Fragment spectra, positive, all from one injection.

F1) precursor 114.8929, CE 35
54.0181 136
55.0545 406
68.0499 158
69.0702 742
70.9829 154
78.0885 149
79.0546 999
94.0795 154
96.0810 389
Unknown. It comes off at 1.6 min.

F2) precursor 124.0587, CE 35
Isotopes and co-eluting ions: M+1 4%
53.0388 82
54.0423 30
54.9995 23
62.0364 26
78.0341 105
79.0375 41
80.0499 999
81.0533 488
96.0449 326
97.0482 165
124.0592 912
Likely formula C6H6N2O ([M+H]+, ion C6H7N2O+). The selected precursor is its M+1 isotope peak. Estimated probability 0.80. It comes off at 1.6 min.

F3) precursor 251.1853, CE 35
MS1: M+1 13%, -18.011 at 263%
57.0337 125 C3H5O+ (loss of C9H22O4)
59.0496 999 C3H7O+ (loss of C9H20O4)
71.9375 54
117.0914 123 C6H13O2+ (loss of C6H14O3)
127.9501 61
132.9232 47
168.9457 48
182.9932 50
[M+H]+ of C12H26O5; a weak lead is Tetrapropylene glycol, CC(O)COC(C)COC(C)COC(C)CO or something close to it. Likely class: Organooxygen compounds. Estimated probability 0.51. It comes off at 1.6 min.
Possible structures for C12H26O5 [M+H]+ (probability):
- Tetrapropylene glycol, CC(O)COC(C)COC(C)COC(C)CO: 0.38
- CC(O)COCC(C)OC(C)COCC(C)O: 0.07
- 1-[2-[2-(2-hydroxypropoxy)propoxy]propoxy]propan-2-ol, CC(O)COCC(C)OCC(C)OCC(C)O: 0.06
- 3-[3-[3-(3-hydroxypropoxy)propoxy]propoxy]propan-1-ol, OCCCOCCCOCCCOCCCO: 0.04
- other: 0.45

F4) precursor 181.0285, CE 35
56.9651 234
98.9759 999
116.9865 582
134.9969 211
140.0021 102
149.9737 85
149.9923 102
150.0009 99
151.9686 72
Reads as inorganic or metal-containing ion. Estimated probability 0.80. It comes off at 1.6 min.

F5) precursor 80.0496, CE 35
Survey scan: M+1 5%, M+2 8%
53.0389 88 C4H5+ (loss of HCN)
61.0108 19
63.9980 45
69.0356 17
80.0499 999 precursor
Tentative composition C5H6N+. Possibly formed in the source. Estimated probability 0.73. It comes off at 1.6 min.

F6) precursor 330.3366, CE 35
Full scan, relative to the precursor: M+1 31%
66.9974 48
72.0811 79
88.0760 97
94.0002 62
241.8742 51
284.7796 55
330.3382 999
Tentative composition C20H44NO2+. It comes off at 1.6 min.

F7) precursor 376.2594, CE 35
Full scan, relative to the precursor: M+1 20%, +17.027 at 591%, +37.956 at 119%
52.0790 21
57.0702 220 C4H9+ (*C(C)(C)C)
85.8652 21
93.9374 22
96.0239 22
112.8960 71
114.8934 32
117.8808 23
126.0556 29 C6H8NO2+
170.9887 22
209.1290 61 C11H17N2O2+ (loss of C10H17NO)
218.1295 51 C12H16N3O+ (loss of C9H18O2)
228.7923 25
275.1758 60 C16H23N2O2+ (*c1cc(NC(=O)C(C)(C)C)cc(NC(=O)C(C)(C)C)c1)
292.2031 88 C16H26N3O2+ (*Nc1cc(NC(=O)C(C)(C)C)cc(NC(=O)C(C)(C)C)c1)
293.1868 78 C16H25N2O3+ (loss of C5H9N)
302.1882 175 C17H24N3O2+ (loss of C4H10O)
347.7930 22
376.2610 999 precursor
Likely CC(C)(C)C(=O)Nc1cc(NC(=O)C(C)(C)C)cc(NC(=O)C(C)(C)C)c1 (C21H33N3O3, [M+H]+). Likely class: Benzene and substituted derivatives. Estimated probability 0.72. It comes off at 1.6 min.
Possible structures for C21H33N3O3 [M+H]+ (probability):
- CC(C)(C)C(=O)Nc1cc(NC(=O)C(C)(C)C)cc(NC(=O)C(C)(C)C)c1: 0.72
- other: 0.28

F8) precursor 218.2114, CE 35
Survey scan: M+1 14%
57.0703 87 C4H9+ (loss of C8H19NO2)
70.0655 154 C4H8N+ (loss of C8H20O2)
71.0858 38 C5H11+ (loss of C7H17NO2)
80.0399 11
83.8930 12
88.0761 171 C4H10NO+ (loss of C8H18O)
102.0917 48 C5H12NO+ (loss of C7H16O)
106.0869 85 C4H12NO2+ (loss of C8H16)
136.9406 22
145.1310 17
150.1659 12
200.2017 73 C12H26NO+ (loss of H2O)
218.2123 999 precursor
[M+H]+ of C12H27NO2; best candidate, uncertain: 2-[2-hydroxyethyl(octyl)amino]ethanol, CCCCCCCCN(CCO)CCO. Likely class: Organonitrogen compounds. Estimated probability 0.59. It comes off at 1.6 min.
Possible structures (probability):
- 2-[2-hydroxyethyl(octyl)amino]ethanol, CCCCCCCCN(CCO)CCO as [M+H]+: 0.59
- Dodecanoic acid, CCCCCCCCCCCC(=O)O as [M+NH4]+: 0.07
- other: 0.34

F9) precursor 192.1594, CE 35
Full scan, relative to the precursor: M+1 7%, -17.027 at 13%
58.0653 132 C3H8N+ (loss of C6H14O3)
59.0494 421 C3H7O+ (loss of C6H15NO2)
98.0967 591 C6H12N+ (loss of C3H10O3)
100.1124 160 C6H14N+ (loss of C3H8O3)
116.1074 218 C6H14NO+ (loss of C3H8O2)
147.9161 129
150.9223 157
156.1387 329 C9H18NO+ (loss of 2 H2O)
174.1497 749 C9H20NO2+ (loss of H2O)
175.1544 137
192.1602 999 precursor
Likely Triisopropanolamine, CC(O)CN(CC(C)O)CC(C)O (C9H21NO3, [M+H]+). Likely class: Organonitrogen compounds. Estimated probability 0.85. It comes off at 1.6 min.
Possible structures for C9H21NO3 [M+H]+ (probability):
- Triisopropanolamine, CC(O)CN(CC(C)O)CC(C)O: 0.85
- other: 0.15

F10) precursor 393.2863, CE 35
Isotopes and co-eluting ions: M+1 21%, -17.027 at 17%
57.0700 54 C4H9+
209.1293 36
275.1765 23
292.2032 31
293.1872 35
302.1874 71
376.2611 999 C21H34N3O3+ (loss of NH3)
[M+NH4]+ of C21H33N3O3; best candidate, uncertain: CC(C)(C)C(=O)Nc1cc(NC(=O)C(C)(C)C)cc(NC(=O)C(C)(C)C)c1. Likely class: Benzene and substituted derivatives. Estimated probability 0.66. It comes off at 1.6 min.
Possible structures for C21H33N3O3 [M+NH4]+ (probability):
- CC(C)(C)C(=O)Nc1cc(NC(=O)C(C)(C)C)cc(NC(=O)C(C)(C)C)c1: 0.66
- N-[3,5-bis(2-methylbutanoylamino)phenyl]-2-methylbutanamide, CCC(C)C(=O)Nc1cc(NC(=O)C(C)CC)cc(NC(=O)C(C)CC)c1: 0.05
- other: 0.29

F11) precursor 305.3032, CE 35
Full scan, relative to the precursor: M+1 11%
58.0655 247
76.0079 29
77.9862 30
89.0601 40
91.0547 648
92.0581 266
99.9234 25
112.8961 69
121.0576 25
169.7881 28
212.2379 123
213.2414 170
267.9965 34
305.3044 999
[M]+ of C21H38N; a weak lead is Benzododecinium, CCCCCCCCCCCC[N+](C)(C)Cc1ccccc1 or something close to it. The selected precursor is its M+1 isotope peak. Estimated probability 0.56. It comes off at 1.6 min.

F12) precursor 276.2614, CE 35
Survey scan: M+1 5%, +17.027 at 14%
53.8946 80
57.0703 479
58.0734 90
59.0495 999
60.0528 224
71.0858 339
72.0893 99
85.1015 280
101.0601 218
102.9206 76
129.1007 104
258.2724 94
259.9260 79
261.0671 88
Unassigned. It comes off at 1.6 min.

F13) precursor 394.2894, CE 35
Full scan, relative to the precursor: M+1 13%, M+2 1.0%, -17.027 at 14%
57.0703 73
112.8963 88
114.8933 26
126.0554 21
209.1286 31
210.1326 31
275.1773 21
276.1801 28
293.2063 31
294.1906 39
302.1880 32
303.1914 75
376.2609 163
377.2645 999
Tentative composition C21H37N4O3+. The selected precursor is its M+1 isotope peak. It comes off at 1.6 min.

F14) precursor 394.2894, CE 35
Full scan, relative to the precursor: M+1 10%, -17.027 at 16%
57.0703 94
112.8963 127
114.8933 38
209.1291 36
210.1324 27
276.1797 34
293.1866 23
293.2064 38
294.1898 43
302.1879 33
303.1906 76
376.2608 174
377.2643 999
Tentative composition C21H37N4O3+. The selected precursor is its M+1 isotope peak. It comes off at 1.5 min.

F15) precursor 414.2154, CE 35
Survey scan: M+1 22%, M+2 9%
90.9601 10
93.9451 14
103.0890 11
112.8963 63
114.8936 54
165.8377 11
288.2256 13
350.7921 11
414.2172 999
Tentative composition C21H33KN3O3+. Another ion of the same compound would help confirm this. It comes off at 1.6 min.

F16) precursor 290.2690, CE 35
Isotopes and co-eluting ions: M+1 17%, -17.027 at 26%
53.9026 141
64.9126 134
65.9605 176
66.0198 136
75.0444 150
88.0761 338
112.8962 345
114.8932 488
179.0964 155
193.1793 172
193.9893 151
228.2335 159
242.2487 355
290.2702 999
Tentative composition C16H36NO3+. This scan alone may not settle the call. It comes off at 1.6 min.

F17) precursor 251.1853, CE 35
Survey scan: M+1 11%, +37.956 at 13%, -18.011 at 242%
57.0337 151 C3H5O+ (loss of C9H22O4)
59.0495 999 C3H7O+ (loss of C9H20O4)
64.0161 57
117.0913 110 C6H13O2+ (loss of C6H14O3)
139.9983 59
167.1774 60
184.0356 74
208.1114 59
230.9206 57
237.8253 56
242.8611 60
[M+H]+ of C12H26O5; a weak lead is Tetrapropylene glycol, CC(O)COC(C)COC(C)COC(C)CO or something close to it. Likely class: Organooxygen compounds. Estimated probability 0.51. It comes off at 1.5 min.
Possible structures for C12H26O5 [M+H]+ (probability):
- Tetrapropylene glycol, CC(O)COC(C)COC(C)COC(C)CO: 0.37
- CC(O)COCC(C)OC(C)COCC(C)O: 0.07
- 1-[2-[2-(2-hydroxypropoxy)propoxy]propoxy]propan-2-ol, CC(O)COCC(C)OCC(C)OCC(C)O: 0.06
- 3-[3-[3-(3-hydroxypropoxy)propoxy]propoxy]propan-1-ol, OCCCOCCCOCCCOCCCO: 0.04
- other: 0.46

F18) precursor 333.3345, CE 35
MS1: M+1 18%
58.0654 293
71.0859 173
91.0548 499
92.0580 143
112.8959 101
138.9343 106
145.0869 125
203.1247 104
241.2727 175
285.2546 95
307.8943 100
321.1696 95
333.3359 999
Composition C23H42N+; not identified further. The selected precursor is its M+1 isotope peak. It comes off at 1.6 min.

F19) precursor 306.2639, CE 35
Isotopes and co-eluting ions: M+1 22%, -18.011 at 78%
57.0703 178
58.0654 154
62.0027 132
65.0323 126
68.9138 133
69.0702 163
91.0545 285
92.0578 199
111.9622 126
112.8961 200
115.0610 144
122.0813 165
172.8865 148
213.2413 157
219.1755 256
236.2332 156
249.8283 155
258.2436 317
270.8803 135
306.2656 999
Tentative composition C16H36NO4+. Another ion of the same compound would help confirm this. It comes off at 1.6 min.

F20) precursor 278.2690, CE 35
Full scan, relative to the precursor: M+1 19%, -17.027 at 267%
57.0702 258 C4H9+
59.0495 999 C3H7O+
60.9923 36
67.9708 35
69.0196 33
71.0860 332 C5H11+
85.1017 271 C6H13+ (loss of C9H23NO3)
103.0759 660 C5H11O2+ (loss of C10H25NO)
121.0863 159 C5H13O3+ (loss of C10H23N)
149.0236 80
201.0470 54
210.0538 37
219.0581 80
250.7594 43
[M+NH4]+ of C15H32O3; a weak lead is 1-[2-(2-methoxyethoxy)ethoxy]decane, CCCCCCCCCCOCCOCCOC or something close to it. Likely class: Organooxygen compounds. Estimated probability 0.52. It comes off at 1.6 min.
Possible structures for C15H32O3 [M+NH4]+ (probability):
- 1-[2-(2-methoxyethoxy)ethoxy]decane, CCCCCCCCCCOCCOCCOC: 0.52
- 2-(1-decoxypropan-2-yloxy)ethanol, CCCCCCCCCCOCC(C)OCCO: 0.04
- other: 0.44

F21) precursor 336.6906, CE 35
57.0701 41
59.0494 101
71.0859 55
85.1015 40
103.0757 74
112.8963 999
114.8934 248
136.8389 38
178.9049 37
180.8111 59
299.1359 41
Reads as inorganic or metal-containing ion. Estimated probability 0.80. It comes off at 1.6 min.

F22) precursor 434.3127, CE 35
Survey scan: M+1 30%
59.0608 999 C2H7N2+
112.8962 57
160.0068 22
167.8571 21
169.1688 23
434.3144 40 precursor
Tentative composition C23H40N5O3+. Another ion of the same compound would help confirm this. Estimated probability 0.83. It comes off at 1.6 min.

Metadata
Species: Vibrio cholerae
Mass spectrometer: Thermo Fusion Orbitrap
Material: bacterial cells
Strain: N16961 background
Method: hilic pos
Sample: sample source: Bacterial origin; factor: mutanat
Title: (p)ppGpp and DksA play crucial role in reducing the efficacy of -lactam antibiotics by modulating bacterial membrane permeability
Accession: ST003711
